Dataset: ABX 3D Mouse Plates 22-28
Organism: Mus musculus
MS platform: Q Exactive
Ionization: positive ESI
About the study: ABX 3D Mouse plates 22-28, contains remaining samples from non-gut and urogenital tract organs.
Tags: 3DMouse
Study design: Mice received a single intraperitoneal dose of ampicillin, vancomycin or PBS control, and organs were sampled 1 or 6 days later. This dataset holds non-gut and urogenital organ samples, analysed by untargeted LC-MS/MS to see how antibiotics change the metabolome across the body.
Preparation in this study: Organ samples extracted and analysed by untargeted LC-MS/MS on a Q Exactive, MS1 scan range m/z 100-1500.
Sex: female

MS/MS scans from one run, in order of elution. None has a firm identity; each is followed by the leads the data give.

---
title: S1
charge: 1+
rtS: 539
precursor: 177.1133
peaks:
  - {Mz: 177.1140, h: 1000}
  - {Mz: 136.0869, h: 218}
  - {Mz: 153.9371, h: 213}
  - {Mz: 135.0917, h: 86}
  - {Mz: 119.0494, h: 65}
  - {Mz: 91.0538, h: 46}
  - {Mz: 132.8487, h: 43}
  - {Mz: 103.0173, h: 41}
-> Assigned ions: 136.0869 C7H10N3+, 135.0917 C8H11N2+. Best ion formula, uncertain: C9H13N4+.

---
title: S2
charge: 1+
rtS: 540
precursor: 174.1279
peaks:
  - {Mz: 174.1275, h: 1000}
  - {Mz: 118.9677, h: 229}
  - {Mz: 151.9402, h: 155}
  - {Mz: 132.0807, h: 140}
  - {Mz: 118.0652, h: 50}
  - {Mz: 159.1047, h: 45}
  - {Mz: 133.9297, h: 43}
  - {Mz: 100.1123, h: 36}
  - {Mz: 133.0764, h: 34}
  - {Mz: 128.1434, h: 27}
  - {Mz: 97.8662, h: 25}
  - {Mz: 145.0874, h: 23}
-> Losses from the precursor: C3H6 to 132.0807, C4H8 to 118.0652. Assigned ions: 132.0807 C9H10N+, 118.0652 C8H8N+. C12H16N+; most likely C12H15N as [M+H]+. No structure assigned.

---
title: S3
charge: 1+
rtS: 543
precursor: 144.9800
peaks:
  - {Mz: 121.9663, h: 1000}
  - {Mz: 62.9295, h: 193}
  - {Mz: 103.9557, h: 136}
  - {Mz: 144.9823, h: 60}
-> Reads as inorganic or metal-containing ion. A better scan would help confirm this.

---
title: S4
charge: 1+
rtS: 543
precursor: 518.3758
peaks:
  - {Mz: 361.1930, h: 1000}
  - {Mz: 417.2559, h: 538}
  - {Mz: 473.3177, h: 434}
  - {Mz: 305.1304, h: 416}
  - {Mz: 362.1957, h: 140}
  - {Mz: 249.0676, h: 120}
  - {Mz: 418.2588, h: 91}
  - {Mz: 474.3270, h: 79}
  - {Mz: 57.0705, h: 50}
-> Losses from the precursor: C2H7N to 473.3177. Formula candidates: C31H53NO3P+, score 0.22. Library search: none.

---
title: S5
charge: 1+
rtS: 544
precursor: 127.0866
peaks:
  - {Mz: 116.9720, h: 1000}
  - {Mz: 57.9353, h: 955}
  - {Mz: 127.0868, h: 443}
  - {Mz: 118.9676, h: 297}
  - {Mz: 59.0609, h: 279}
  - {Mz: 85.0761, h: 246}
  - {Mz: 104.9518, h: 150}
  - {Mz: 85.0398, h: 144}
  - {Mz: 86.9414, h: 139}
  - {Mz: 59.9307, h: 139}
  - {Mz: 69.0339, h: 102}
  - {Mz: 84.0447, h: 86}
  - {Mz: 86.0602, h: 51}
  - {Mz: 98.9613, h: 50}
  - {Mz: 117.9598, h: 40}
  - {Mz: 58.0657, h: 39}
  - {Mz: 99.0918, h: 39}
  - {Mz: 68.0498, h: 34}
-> Losses from the precursor: C2H2O to 85.0761, C3H6 to 85.0398. C6H11N2O+; most likely C6H10N2O as [M+H]+. No structure assigned.

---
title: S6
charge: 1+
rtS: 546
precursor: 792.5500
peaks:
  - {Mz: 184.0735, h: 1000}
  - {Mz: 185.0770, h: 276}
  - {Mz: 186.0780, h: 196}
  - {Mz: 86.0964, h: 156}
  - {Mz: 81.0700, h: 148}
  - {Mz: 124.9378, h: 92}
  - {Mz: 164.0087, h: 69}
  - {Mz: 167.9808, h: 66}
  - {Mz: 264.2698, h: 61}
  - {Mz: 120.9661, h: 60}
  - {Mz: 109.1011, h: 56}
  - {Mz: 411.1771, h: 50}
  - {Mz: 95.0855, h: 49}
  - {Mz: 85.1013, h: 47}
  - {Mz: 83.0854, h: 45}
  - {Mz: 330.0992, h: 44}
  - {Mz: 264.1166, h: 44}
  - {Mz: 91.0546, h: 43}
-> Fragment formulas: 264.2698 C18H34N+, 184.0735 C5H15NO4P+, 109.1011 C8H13+, 95.0855 C7H11+, 86.0964 C5H12N+, 81.0700 C6H9+. C45H79NO8P+; most likely C45H78NO8P as [M+H]+. No structure assigned. Likely class: Glycerophospholipids.

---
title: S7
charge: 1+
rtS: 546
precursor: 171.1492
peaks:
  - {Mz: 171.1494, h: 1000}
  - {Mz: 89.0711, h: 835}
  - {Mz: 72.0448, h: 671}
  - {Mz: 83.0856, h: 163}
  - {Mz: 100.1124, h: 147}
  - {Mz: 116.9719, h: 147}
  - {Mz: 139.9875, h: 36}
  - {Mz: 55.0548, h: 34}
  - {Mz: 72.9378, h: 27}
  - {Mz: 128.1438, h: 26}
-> Main product ions: 100.1124 C6H14N+, 89.0711 C3H9N2O+, 83.0856 C6H11+, 72.0448 C3H6NO+, 55.0548 C4H7+. Tentatively 3-Cyclohexyl-1,1-dimethylurea, CN(C)C(=O)NC1CCCCC1 (C9H18N2O, [M+H]+).
Chance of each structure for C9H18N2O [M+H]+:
3-Cyclohexyl-1,1-dimethylurea, CN(C)C(=O)NC1CCCCC1 (0.58)
other (0.42)

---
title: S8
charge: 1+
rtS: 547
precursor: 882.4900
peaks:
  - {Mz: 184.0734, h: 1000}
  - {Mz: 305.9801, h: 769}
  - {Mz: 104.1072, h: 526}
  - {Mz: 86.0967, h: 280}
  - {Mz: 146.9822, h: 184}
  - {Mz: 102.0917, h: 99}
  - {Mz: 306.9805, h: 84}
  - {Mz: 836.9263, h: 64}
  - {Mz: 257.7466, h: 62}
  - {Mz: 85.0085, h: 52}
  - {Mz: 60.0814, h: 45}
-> Low-mass fragments fit 104.1072 C5H14NO+, 102.0917 C5H12NO+, 86.0967 C5H12N+. Often a marker: 104.1072 (choline); isomers are possible. Formula: undetermined. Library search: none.

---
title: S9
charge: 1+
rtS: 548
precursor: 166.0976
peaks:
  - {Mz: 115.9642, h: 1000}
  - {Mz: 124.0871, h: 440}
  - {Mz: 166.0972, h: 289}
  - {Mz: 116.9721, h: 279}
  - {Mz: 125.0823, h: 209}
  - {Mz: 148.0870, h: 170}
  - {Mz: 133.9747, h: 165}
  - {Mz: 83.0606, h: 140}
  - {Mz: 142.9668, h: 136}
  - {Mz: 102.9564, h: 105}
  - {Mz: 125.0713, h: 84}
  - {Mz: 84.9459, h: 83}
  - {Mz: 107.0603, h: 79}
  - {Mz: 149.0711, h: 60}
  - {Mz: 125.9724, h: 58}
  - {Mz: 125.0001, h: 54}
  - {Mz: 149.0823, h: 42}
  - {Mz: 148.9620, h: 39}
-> Losses from the precursor: H2O to 148.0870, C2H2O to 124.0871. Best ion formula, uncertain: C8H12N3O+. A better scan would help confirm this. Some main peaks are unassigned, so the spectrum may be mixed.

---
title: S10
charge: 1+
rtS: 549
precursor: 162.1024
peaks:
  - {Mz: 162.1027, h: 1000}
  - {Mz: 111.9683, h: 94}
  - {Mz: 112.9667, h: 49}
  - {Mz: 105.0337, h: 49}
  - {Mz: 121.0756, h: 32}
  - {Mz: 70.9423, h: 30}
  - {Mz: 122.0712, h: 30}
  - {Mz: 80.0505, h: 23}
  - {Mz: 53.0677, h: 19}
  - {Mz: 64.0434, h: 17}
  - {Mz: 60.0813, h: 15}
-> Ion formula C9H12N3+; adduct and structure open. A better scan would help confirm this.

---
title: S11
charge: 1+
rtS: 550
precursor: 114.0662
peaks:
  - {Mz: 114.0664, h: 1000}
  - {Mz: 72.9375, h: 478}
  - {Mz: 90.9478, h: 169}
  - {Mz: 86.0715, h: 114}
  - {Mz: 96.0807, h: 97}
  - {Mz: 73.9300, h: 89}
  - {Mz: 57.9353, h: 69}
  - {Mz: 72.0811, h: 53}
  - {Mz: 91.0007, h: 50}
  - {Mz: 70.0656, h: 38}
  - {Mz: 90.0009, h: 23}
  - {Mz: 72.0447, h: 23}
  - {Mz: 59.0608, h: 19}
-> Losses from the precursor: CO to 86.0715. Ion formula C4H8N3O+; adduct and structure open.

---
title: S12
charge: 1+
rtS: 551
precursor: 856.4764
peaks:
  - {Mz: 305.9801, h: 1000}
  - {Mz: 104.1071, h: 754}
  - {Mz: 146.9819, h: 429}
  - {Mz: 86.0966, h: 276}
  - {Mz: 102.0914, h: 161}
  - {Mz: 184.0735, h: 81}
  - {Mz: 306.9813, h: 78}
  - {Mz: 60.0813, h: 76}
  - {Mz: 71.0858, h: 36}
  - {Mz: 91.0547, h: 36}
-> Low-mass fragments fit 104.1071 C5H14NO+, 102.0914 C5H12NO+, 86.0966 C5H12N+, 60.0813 C3H10N+. Often a marker: 104.1071 (choline); isomers are possible. Formula: undetermined. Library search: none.

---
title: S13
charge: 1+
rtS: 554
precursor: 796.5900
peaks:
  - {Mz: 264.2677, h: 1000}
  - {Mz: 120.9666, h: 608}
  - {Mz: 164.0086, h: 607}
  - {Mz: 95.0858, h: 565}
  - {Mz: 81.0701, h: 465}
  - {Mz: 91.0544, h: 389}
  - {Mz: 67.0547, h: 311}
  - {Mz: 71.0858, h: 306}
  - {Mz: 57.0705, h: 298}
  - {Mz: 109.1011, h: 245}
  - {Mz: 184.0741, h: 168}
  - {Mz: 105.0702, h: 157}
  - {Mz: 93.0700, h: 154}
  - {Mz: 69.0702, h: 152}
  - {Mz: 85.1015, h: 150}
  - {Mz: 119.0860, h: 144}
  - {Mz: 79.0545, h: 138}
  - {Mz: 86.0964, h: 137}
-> Low-mass fragments fit 95.0858 C7H11+, 91.0544 C7H7+, 81.0701 C6H9+, 71.0858 C5H11+, 67.0547 C5H7+. Often a marker: 91.0544 (benzyl or tropylium); isomers are possible. Formula: undetermined. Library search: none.

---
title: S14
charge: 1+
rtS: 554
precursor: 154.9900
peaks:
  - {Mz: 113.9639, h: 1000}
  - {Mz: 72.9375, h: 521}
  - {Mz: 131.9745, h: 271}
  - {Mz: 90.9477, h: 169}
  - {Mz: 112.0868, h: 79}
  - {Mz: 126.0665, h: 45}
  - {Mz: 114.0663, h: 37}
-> Reads as inorganic or metal-containing ion.

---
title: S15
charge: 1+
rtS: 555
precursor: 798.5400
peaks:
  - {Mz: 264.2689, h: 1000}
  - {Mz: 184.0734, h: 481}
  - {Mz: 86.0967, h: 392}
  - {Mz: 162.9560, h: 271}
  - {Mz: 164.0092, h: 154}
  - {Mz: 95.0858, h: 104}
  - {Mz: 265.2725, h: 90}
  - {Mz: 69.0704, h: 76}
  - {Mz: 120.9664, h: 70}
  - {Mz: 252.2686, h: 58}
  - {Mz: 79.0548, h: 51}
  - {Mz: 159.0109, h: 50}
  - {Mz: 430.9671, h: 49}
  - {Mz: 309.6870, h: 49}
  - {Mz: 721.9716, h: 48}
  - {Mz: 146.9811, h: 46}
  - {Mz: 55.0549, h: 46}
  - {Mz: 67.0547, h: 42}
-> Tentatively the lipid PE O-40:7 (C45H78NO7P, [M+Na]+). A better scan would help confirm this.

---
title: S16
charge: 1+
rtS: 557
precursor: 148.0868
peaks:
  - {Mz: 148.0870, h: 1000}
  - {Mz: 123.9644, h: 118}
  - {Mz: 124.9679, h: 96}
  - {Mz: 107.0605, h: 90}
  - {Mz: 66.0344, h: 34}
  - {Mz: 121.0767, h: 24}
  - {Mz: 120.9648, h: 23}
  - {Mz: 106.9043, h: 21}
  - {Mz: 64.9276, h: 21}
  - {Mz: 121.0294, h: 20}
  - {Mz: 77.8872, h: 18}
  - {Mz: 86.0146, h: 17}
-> Losses from the precursor: HCN to 121.0767. Best ion formula, uncertain: C8H10N3+.

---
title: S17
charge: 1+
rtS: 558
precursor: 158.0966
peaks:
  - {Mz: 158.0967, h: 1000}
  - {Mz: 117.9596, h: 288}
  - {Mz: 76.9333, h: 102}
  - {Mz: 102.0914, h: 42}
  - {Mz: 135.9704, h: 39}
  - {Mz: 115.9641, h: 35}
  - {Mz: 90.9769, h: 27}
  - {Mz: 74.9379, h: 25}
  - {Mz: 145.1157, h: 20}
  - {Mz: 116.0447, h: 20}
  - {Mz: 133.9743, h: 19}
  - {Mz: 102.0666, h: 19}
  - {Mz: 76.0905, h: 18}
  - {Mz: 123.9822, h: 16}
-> Reads as inorganic or metal-containing ion.

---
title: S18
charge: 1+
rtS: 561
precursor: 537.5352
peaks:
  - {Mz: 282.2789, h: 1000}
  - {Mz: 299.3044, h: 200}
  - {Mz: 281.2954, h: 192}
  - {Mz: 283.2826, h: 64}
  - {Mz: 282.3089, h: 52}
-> Assigned ions: 282.2789 C18H36NO+, 281.2954 C18H37N2+. Tentatively N-[2-(hexadecanoylamino)ethyl]hexadecanamide, CCCCCCCCCCCCCCCC(=O)NCCNC(=O)CCCCCCCCCCCCCCC or a related isomer (C34H68N2O2, [M+H]+). Likely class: Fatty Acyls.
Chance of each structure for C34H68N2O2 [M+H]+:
N-[2-(hexadecanoylamino)ethyl]hexadecanamide, CCCCCCCCCCCCCCCC(=O)NCCNC(=O)CCCCCCCCCCCCCCC (0.68)
other (0.32)

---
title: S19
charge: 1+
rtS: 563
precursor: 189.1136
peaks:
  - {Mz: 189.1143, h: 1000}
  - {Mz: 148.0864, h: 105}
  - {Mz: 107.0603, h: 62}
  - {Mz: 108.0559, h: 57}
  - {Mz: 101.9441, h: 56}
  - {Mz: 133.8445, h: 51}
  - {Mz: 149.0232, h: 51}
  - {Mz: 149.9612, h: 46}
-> Assigned ions: 148.0864 C8H10N3+, 107.0603 C6H7N2+. Best ion formula, uncertain: C10H13N4+.

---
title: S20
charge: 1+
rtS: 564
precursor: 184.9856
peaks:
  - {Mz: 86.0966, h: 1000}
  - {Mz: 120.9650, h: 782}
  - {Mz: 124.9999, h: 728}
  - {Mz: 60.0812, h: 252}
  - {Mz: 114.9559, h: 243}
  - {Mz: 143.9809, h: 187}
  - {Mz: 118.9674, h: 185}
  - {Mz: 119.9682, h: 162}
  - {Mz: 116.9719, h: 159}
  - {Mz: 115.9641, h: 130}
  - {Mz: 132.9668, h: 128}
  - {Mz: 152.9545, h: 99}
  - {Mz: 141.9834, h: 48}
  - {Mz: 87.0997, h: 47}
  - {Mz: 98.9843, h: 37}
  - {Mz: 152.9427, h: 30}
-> Reads as inorganic or metal-containing ion.

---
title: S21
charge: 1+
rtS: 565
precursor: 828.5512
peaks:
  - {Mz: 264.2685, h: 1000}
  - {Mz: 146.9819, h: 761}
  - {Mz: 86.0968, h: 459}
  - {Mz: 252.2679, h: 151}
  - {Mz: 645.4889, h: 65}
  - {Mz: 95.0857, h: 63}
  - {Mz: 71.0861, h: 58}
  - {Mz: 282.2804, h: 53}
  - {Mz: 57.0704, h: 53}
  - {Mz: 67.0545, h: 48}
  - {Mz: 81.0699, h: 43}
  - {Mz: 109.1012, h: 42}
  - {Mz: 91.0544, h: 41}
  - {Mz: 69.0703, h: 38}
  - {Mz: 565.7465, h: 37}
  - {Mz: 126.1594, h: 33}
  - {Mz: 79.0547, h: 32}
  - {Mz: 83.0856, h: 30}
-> Fragment formulas: 264.2685 C18H34N+, 146.9819 C2H5NaO4P+. Best ion formula, uncertain: C46H80NNaO8P+.

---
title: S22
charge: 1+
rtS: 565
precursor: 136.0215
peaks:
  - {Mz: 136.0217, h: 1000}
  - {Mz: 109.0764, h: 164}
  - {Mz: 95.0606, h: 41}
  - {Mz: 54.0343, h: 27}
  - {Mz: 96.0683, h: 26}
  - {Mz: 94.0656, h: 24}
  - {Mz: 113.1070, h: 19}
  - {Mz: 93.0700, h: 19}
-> Best ion formula, uncertain: C7H6NS+.

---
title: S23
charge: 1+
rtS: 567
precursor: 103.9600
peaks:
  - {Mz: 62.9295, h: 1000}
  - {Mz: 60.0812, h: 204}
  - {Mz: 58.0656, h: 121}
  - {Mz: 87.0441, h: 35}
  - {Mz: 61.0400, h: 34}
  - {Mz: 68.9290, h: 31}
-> Reads as inorganic or metal-containing ion.

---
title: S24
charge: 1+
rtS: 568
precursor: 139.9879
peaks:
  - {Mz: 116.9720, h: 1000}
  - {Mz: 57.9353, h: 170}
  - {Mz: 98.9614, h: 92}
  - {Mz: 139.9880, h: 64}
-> Reads as inorganic or metal-containing ion.

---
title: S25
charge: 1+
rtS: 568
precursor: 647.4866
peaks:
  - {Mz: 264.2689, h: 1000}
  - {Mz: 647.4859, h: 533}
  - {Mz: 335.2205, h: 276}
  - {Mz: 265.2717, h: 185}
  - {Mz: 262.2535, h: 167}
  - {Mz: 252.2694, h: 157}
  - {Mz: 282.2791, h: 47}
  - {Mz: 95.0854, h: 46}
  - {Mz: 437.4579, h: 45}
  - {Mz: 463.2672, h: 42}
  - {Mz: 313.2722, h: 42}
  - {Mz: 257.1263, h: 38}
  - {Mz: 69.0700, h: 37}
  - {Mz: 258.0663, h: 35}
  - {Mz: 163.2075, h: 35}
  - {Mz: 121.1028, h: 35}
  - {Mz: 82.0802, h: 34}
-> Best ion formula, uncertain: C37H68NaO7+. A better scan would help confirm this. Some main peaks are unassigned, so the spectrum may be mixed.
